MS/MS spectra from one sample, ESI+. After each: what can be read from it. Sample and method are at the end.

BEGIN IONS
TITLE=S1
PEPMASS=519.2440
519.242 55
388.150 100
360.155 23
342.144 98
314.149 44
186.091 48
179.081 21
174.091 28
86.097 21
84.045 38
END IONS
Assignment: Small ions: 86.097 C5H12N+, 84.045 C4H6NO+. Possible markers: 86.097 (leucine or isoleucine immonium), 84.045 (glutamate or glutamine fragment). Ranked ion formulas (unconfirmed): C25H35N4O8+ (score 0.16, explains 82%). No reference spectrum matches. Energy setting: 27.5.

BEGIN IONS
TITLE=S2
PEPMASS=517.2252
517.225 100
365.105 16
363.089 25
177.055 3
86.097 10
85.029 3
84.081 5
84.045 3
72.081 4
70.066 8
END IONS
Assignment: Small ions: 86.097 C5H12N+, 84.081 C5H10N+, 72.081 C4H10N+. Possible markers: 86.097 (leucine or isoleucine immonium), 84.081 (lysine or pipecolate immonium). Ranked ion formulas (unconfirmed): C31H34ClN2O3+ (score 0.17, explains 85%). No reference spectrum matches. Energy setting: 27.5.

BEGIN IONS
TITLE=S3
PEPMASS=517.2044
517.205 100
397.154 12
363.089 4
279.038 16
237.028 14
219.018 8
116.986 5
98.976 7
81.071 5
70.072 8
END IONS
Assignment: Small ions: 81.071 C6H9+. No formula scored well. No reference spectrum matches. Energy setting: 27.5.

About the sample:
Source given for the study: Opuntia dillenii
Mass spectrometer: Q Exactive
Data set: Reference metabolome of Opuntia dillenii, several tissues, redundant spectra removed
